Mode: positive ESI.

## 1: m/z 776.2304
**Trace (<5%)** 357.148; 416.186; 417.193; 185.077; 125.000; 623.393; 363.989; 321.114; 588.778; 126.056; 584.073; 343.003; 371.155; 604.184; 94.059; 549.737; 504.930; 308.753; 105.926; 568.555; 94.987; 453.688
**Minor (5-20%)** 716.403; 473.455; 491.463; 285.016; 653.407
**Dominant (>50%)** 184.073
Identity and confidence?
Reads as siloxane background ion. A better scan would help confirm this. Retention time: 13.9 min.

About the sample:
Mass spectrometer: LTQ Velos ETD
Run type: pooled QC
Method: LC-MS/MS lipidomics positive mode
Study: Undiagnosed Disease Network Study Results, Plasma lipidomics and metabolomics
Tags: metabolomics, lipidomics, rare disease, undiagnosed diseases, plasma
